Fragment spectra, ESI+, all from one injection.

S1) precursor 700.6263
55.0186 50 C3H3O+
73.0290 9 C3H5O2+
89.0059 51 C3H5OS+
115.0212 32 C5H7OS+
143.0158 100 C6H7O2S+
161.0262 8
413.3076 47
414.3110 5
683.5986 11
Best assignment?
Best ion formula, uncertain: C42H86NO4S+. tR 18.2 min.
Possible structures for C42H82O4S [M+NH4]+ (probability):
  0.20 CC(C)CCCCCCCCCCCCCCCOC(=O)CCSCCC(=O)OCCCCCCCCCCCCCCCC(C)C
  0.11 octadecyl 3-(3-octadecoxy-3-oxopropyl)sulfanylpropanoate, CCCCCCCCCCCCCCCCCCOC(=O)CCSCCC(=O)OCCCCCCCCCCCCCCCCCC
  0.07 CCCCCCCCC(CCCCCCCC)COC(=O)CCSCCC(=O)OCC(CCCCCCCC)CCCCCCCC
  0.62 none of these

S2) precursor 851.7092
59.0611 1
60.0814 3
67.0549 10 C5H7+
69.0706 7 C5H9+
71.0861 4 C5H11+
79.0551 2 C6H7+
81.0704 14 C6H9+
83.0860 9 C6H11+
85.1016 3 C6H13+
91.0545 1 C7H7+
92.0210 4
93.0705 4 C7H9+
95.0859 13 C7H11+
97.1017 3 C7H13+
100.1123 20
107.0859 3 C8H11+
109.1014 5 C8H13+
111.1170 1 C8H15+
121.1012 5 C9H13+
123.1169 3 C9H15+
135.1168 4 C10H15+
149.1325 1 C11H17+
184.0728 1
265.2536 1 C18H33O+
547.4702 2 C33H64NaO4+
549.4892 5 C35H65O4+
571.4688 4
573.4851 2 C35H66NaO4+
575.5030 3
578.5164 1
595.4685 3
597.4882 3
601.5176 1 C37H70NaO4+
623.5048 1
851.7080 100 precursor
Which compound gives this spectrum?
The ion is C53H96NaO6+. Class: Glycerolipids. tR 18.2 min.

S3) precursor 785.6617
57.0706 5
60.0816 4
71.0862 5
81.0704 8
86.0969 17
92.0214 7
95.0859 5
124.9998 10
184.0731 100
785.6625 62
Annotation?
Low-mass fragments fit 95.0859 C7H11+, 86.0969 C5H12N+, 81.0704 C6H9+, 71.0862 C5H11+. tR 18.1 min.

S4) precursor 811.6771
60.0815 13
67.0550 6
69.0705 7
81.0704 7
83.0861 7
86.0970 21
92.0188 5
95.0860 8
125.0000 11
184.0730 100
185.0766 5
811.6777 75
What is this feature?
Low-mass fragments fit 95.0860 C7H11+, 86.0970 C5H12N+, 83.0861 C6H11+, 81.0704 C6H9+, 69.0705 C5H9+. tR 18.1 min.

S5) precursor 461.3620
57.0706 74 C4H9+
59.0611 7
71.0861 80 C5H11+
85.1016 100 C6H13+
99.1172 6 C7H15+
149.0231 92 C8H5O3+
Identity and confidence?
[M+H]+ of C29H48O4; a weak lead is CC(C)CCCCCCCCOC(=O)c1ccccc1C(=O)OCCCCCCCC(C)C or something close to it. Class: Benzene and substituted derivatives. tR 18.3 min.
Possible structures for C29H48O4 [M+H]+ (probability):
  0.16 CC(C)CCCCCCCCOC(=O)c1ccccc1C(=O)OCCCCCCCC(C)C
  0.08 1-O-decyl 2-O-undecyl benzene-1,2-dicarboxylate, CCCCCCCCCCCOC(=O)c1ccccc1C(=O)OCCCCCCCCCC
  0.05 CC(C)CCCCCCCCCCOC(=O)c1ccccc1C(=O)OCCCCCC(C)C
  0.04 1-O-decyl 2-O-(9-methyldecyl) benzene-1,2-dicarboxylate, CCCCCCCCCCOC(=O)c1ccccc1C(=O)OCCCCCCCCC(C)C
  0.03 2-O-(8-methylnonyl) 1-O-undecyl benzene-1,2-dicarboxylate, CCCCCCCCCCCOC(=O)c1ccccc1C(=O)OCCCCCCCC(C)C
  0.64 none of these

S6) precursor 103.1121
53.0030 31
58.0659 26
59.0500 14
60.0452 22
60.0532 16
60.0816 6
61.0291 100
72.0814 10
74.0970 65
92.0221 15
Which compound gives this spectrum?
Low-mass fragments fit 74.0970 C4H12N+, 72.0814 C4H10N+. tR 18.1 min.

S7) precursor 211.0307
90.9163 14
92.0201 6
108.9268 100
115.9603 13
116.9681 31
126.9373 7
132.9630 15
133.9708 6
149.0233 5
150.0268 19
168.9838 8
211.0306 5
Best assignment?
Likely inorganic or metal-containing ion. tR 18.2 min.

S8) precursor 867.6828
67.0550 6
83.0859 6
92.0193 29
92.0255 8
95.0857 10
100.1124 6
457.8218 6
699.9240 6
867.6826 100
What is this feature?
Best ion formula, uncertain: C51H96O8P+. A better scan would help confirm this. tR 18.3 min.

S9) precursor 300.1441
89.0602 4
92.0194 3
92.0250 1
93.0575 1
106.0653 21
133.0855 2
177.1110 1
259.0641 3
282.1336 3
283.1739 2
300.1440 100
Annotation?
Neutral losses: H2O to 282.1336. Tentative formulas, best first: C14H22NO6+ 0.91. The first would be C14H21NO6 as [M+H]+. Under C14H22NO6+: main product ions: 282.1336 C14H20NO5+, 133.0855 C6H13O3+, 106.0653 C7H8N+, 89.0602 C4H9O2+. tR 18.2 min.

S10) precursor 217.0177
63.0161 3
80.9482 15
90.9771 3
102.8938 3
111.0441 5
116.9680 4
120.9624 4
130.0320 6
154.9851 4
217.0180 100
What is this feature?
Likely inorganic or metal-containing ion. tR 18.3 min.

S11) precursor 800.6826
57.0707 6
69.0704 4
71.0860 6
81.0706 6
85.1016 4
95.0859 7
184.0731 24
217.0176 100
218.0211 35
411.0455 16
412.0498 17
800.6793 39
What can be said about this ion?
Low-mass fragments fit 95.0859 C7H11+, 81.0706 C6H9+, 71.0860 C5H11+. tR 18.3 min.

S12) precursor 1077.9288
86.0969 16 C5H12N+
116.9680 25
124.9997 11 C2H6O4P+
184.0730 100 C5H15NO4P+
195.0358 23
1077.9271 6 precursor
What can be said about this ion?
Best ion formula, uncertain: C65H126N2O7P+. tR 18.3 min.

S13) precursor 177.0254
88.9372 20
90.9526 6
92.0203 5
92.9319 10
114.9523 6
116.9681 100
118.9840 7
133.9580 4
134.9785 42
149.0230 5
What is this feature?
Likely inorganic or metal-containing ion. tR 18.3 min.

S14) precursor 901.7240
67.0549 11 C5H7+
69.0705 5 C5H9+
79.0548 4 C6H7+
81.0704 14 C6H9+
83.0861 4 C6H11+
91.0546 2 C7H7+
93.0703 5 C7H9+
95.0858 11 C7H11+
97.1017 2 C7H13+
100.1123 6
105.0701 2 C8H9+
107.0857 3 C8H11+
109.1012 5 C8H13+
119.0858 2 C9H11+
121.1011 3 C9H13+
123.1167 3 C9H15+
133.1015 1 C10H13+
135.1165 2 C10H15+
147.1170 1 C11H15+
149.1327 2 C11H17+
161.1326 1 C12H17+
163.1483 1 C12H19+
263.2377 1 C18H31O+
597.4888 1 C39H65O4+
599.5015 6 C37H68NaO4+
600.5049 1
601.5157 2
602.5163 1
619.4706 2 C39H64NaO4+
621.4847 8 C39H66NaO4+
622.4884 1
623.4976 2
901.7236 100 precursor
Which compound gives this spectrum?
Best ion formula, uncertain: C57H98NaO6+. tR 18.0 min.

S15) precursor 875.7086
67.0549 12 C5H7+
69.0706 3 C5H9+
71.0862 3 C5H11+
79.0548 7 C6H7+
81.0704 17 C6H9+
83.0860 5 C6H11+
85.1017 3 C6H13+
91.0546 4 C7H7+
92.0208 4
93.0703 9 C7H9+
95.0859 15 C7H11+
97.1014 2 C7H13+
100.1125 6
105.0701 1 C8H9+
107.0861 4 C8H11+
109.1014 7 C8H13+
119.0856 3 C9H11+
121.1010 5 C9H13+
123.1167 4 C9H15+
131.0851 1 C10H11+
133.1011 1 C10H13+
135.1173 3 C10H15+
161.1329 1 C12H17+
163.1483 1 C12H19+
239.2372 1 C16H31O+
263.2373 1 C18H31O+
431.7585 1
573.4913 3
575.5039 5
576.5074 1
577.5168 1 C35H70NaO4+
595.4715 3
597.4836 8
619.4697 5 C39H64NaO4+
746.6995 1
875.7079 100 precursor
Which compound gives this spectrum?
Best ion formula, uncertain: C55H96NaO6+. tR 18.1 min.

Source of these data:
Acquired on: Q-Exactive MS
Study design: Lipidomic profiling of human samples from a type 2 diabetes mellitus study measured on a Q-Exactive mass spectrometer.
Run type: pooled QC
Data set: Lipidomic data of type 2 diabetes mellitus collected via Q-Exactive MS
